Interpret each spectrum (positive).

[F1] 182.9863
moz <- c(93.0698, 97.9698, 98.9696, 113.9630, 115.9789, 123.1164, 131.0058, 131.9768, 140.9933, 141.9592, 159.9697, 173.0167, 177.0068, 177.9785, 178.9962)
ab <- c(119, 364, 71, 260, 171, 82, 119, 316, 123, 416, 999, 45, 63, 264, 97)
Likely inorganic or metal-containing ion. (p = 0.80). Eluted at 2.1 min.

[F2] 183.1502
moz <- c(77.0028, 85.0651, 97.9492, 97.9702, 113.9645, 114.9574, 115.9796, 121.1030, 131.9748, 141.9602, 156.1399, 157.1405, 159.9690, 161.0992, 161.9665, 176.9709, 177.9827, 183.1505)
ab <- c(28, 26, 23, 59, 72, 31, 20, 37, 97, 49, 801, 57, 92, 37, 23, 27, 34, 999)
The ion is C10H19N2O+. A better scan would help confirm this. Eluted at 2.3 min.

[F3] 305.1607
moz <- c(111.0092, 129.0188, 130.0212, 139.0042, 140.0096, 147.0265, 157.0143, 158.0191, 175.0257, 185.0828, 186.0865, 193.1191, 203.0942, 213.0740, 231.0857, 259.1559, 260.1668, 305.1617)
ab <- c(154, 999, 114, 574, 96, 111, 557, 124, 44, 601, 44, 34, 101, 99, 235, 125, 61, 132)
Ion formula probably C14H25O7+. A better scan would help confirm this. (p = 0.81). Eluted at 2.9 min.
Peaks: 129.0188 C5H5O4+; 157.0143 C6H5O5+; 231.0857 C10H15O6+ (C4H10O lost); 259.1559 C13H23O5+ (CH2O2 lost); 305.1617 precursor

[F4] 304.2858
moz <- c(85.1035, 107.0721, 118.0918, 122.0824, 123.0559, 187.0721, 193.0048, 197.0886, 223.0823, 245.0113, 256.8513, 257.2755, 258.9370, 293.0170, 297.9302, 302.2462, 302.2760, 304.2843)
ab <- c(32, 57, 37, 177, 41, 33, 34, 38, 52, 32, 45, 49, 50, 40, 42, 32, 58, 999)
Ion formula probably C17H38NO3+. Eluted at 3.1 min.

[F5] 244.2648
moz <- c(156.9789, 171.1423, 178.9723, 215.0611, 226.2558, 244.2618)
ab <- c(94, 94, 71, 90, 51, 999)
Ion formula probably C15H34NO+. A better scan would help confirm this. Eluted at 3.2 min.

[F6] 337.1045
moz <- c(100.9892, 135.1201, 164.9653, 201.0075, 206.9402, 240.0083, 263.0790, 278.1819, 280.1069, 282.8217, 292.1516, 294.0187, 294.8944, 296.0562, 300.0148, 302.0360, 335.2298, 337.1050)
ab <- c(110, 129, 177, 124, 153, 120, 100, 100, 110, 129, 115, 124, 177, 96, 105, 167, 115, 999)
Ion formula probably C18H18NaO5+. Another ion of the same compound would help confirm this. Some main peaks are unassigned, so the spectrum may be mixed. Eluted at 3.0 min.

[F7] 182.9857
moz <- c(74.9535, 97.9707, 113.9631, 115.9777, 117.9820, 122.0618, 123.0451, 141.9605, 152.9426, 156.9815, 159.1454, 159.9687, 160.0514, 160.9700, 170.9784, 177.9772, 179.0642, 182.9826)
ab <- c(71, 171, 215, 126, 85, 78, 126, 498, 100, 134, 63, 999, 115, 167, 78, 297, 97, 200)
Likely inorganic or metal-containing ion. (p = 0.80). Eluted at 2.2 min.

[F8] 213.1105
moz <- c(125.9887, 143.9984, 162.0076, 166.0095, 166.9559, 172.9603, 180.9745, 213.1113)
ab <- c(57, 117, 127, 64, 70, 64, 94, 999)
Ion formula probably C11H17O4+. A better scan would help confirm this. Eluted at 2.3 min.

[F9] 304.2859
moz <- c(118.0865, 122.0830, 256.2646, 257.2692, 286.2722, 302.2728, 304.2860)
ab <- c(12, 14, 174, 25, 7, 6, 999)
[M+H]+ of C17H37NO3; a weak lead is N,N-bis(2-hydroxyethyl)tridecan-1-amine oxide, CCCCCCCCCCCCC[N+]([O-])(CCO)CCO or something close to it. Class: Organonitrogen compounds. (p = 0.52). Eluted at 3.2 min.
Structure candidates for C17H37NO3 [M+H]+, most likely first: N,N-bis(2-hydroxyethyl)tridecan-1-amine oxide, CCCCCCCCCCCCC[N+]([O-])(CCO)CCO: 40%; something else: 60%
Peaks: 118.0865 C5H12NO2+; 256.2646 C16H34NO+ (CH4O2 lost); 304.2860 precursor

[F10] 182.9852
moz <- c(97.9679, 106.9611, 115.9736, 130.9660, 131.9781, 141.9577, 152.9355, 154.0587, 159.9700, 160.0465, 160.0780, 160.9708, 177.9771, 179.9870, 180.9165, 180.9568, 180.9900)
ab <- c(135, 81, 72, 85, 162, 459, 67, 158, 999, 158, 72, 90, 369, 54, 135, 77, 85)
Likely inorganic or metal-containing ion. (p = 0.80). Eluted at 2.1 min.

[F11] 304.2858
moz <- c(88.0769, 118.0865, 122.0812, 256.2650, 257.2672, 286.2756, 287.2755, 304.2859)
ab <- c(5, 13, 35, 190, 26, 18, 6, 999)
[M+H]+ of C17H37NO3; a weak lead is N,N-bis(2-hydroxyethyl)tridecan-1-amine oxide, CCCCCCCCCCCCC[N+]([O-])(CCO)CCO or something close to it. Class: Organonitrogen compounds. (p = 0.52). Eluted at 3.2 min.
Structure candidates for C17H37NO3 [M+H]+, most likely first: N,N-bis(2-hydroxyethyl)tridecan-1-amine oxide, CCCCCCCCCCCCC[N+]([O-])(CCO)CCO: 40%; something else: 60%
Peaks: 118.0865 C5H12NO2+; 122.0812 C4H12NO3+; 256.2650 C16H34NO+ (CH4O2 lost); 286.2756 C17H36NO2+ (H2O lost); 304.2859 precursor

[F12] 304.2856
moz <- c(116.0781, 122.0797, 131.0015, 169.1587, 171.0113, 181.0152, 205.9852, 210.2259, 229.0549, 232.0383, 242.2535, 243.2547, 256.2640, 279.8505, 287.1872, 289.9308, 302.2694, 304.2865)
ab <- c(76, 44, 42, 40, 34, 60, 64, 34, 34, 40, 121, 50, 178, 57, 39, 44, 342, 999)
Ion formula probably C17H38NO3+. Eluted at 3.2 min.

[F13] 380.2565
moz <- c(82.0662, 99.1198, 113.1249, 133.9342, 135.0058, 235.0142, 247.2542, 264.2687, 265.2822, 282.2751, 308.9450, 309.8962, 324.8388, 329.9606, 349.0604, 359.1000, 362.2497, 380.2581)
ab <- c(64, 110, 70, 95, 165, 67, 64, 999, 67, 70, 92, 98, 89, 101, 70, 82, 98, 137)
The ion is C18H39NO5P+. Some main peaks are unassigned, so the spectrum may be mixed. Eluted at 3.4 min.

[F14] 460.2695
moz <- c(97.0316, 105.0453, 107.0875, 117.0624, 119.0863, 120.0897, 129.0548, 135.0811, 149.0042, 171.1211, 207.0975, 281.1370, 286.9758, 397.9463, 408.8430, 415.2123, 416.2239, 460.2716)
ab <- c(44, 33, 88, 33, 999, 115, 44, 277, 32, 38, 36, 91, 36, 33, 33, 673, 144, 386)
Losses from the precursor: C2H7N to 415.2123. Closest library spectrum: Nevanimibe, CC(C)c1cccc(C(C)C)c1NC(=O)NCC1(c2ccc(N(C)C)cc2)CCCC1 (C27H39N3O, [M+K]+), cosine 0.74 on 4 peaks; too weak to name it. Eluted at 3.3 min.

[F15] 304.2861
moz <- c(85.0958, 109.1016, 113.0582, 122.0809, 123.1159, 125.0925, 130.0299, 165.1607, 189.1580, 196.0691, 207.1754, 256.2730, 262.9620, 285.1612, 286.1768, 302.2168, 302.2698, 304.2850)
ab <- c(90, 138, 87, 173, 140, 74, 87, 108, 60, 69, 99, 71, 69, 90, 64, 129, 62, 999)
Ion formula probably C17H38NO3+. A better scan would help confirm this. Eluted at 3.0 min.

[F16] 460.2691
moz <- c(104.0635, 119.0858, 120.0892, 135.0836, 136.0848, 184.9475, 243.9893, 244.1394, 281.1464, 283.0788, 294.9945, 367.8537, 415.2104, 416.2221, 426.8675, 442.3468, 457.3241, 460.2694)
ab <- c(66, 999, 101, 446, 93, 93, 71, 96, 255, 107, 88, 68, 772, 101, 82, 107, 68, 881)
Losses from the precursor: C2H7N to 415.2104. Eluted at 3.4 min.

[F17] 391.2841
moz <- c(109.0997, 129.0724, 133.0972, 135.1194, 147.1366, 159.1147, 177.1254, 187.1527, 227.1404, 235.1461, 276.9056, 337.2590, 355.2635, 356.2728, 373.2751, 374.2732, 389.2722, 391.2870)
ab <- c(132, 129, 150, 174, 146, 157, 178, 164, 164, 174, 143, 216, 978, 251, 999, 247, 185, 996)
The ion is C24H39O4+. Eluted at 2.8 min.

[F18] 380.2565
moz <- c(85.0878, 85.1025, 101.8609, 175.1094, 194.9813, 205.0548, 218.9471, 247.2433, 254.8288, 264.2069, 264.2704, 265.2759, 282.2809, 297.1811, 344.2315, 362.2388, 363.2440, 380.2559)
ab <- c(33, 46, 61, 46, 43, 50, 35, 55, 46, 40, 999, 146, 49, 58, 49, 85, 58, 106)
The ion is C18H39NO5P+. Some main peaks are unassigned, so the spectrum may be mixed. Eluted at 3.4 min.

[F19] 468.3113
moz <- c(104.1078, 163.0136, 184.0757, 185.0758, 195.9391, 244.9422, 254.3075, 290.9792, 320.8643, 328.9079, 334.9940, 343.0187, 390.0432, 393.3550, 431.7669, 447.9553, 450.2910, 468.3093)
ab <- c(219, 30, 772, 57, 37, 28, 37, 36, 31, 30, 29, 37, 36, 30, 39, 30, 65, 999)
Ion formula probably C22H47NO7P+. Class: Glycerophospholipids. A better scan would help confirm this. (p = 0.90). Eluted at 3.4 min.
Peaks: 104.1078 C5H14NO+; 184.0757 C12H10NO+; 468.3093 precursor

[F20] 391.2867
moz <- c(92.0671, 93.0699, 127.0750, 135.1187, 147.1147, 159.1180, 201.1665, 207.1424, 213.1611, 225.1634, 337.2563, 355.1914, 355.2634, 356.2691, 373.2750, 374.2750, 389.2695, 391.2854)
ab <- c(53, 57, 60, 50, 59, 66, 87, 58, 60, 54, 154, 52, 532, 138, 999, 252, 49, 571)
[M+H]+ of C24H38O4; a weak lead is 3a,7k-chenodeoxy-cholic-acid, CC(CCC(=O)O)C1CCC2C3C(=O)CC4CC(O)CCC4(C)C3CCC12C or something close to it. Class: Steroids and steroid derivatives. (p = 0.63). Eluted at 2.8 min.
Structure candidates, most likely first: 3a,7k-chenodeoxy-cholic-acid, CC(CCC(=O)O)C1CCC2C3C(=O)CC4CC(O)CCC4(C)C3CCC12C as [M+H]+: 14%; 3beta-Hydroxy-11-oxo-5beta-cholan-24-oic Acid, CC(CCC(=O)O)C1CCC2C3CCC4CC(O)CCC4(C)C3C(=O)CC12C as [M+H]+: 9%; CC(CCC(=O)O)C1CCC2C3CC(=O)C4CC(O)CCC4(C)C3CCC12C as [M+H]+: 8%; 6a,12a-Dihydroxylithocholic acid, CC(CCC(=O)O)C1CCC2C3CC(O)C4CC(O)CCC4(C)C3CC(O)C12C as [M+H-H2O]+: 5%; CC(CCC(=O)O)C1CCC2C3CCC4CCCCC4(C)C3C(=O)C(O)C12C as [M+H]+: 3%; something else: 61%
Peaks: 93.0699 C7H9+; 127.0750 C7H11O2+; 159.1180 C12H15+; 355.2634 C24H35O2+ (2 H2O lost); 373.2750 C24H37O3+ (H2O lost); 391.2854 precursor

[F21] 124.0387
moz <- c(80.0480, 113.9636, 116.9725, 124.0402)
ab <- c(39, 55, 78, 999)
Ion formula probably C6H6NO2+. A better scan would help confirm this. Eluted at 3.2 min.

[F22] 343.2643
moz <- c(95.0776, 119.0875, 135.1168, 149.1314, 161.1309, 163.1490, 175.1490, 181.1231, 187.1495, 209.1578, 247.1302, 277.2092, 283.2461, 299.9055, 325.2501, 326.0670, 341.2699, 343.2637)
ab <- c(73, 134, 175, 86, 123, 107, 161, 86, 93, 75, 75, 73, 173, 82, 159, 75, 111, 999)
Ion formula probably C23H35O2+. Eluted at 3.2 min.

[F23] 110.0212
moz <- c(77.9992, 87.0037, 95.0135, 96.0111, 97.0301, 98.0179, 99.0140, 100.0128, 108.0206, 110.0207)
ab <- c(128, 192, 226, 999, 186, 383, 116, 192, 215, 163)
Probably not a sample metabolite as such: magnesium adduct ion, MgC2H4N3O+. A better scan would help confirm this. (p = 0.90). Eluted at 2.4 min.

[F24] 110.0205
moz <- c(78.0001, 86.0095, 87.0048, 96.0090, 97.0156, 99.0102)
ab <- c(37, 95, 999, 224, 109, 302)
Probably not a sample metabolite as such: magnesium adduct ion, MgC2H4N3O+. A better scan would help confirm this. (p = 0.90). Eluted at 2.3 min.

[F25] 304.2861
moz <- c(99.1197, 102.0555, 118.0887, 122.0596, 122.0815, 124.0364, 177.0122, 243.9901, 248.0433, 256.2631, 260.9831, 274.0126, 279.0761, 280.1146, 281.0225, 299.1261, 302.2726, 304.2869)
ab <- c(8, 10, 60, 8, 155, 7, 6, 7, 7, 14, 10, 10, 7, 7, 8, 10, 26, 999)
Ion formula probably C17H38NO3+. (p = 0.55). Eluted at 3.1 min.
Peaks: 102.0555 C4H8NO2+; 122.0815 C4H12NO3+; 256.2631 C16H34NO+ (CH4O2 lost); 304.2869 precursor

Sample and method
Species: Mus musculus
Mass spectrometer: maXis
Run details: treatment: saline, Streptococcus; material: serum
Data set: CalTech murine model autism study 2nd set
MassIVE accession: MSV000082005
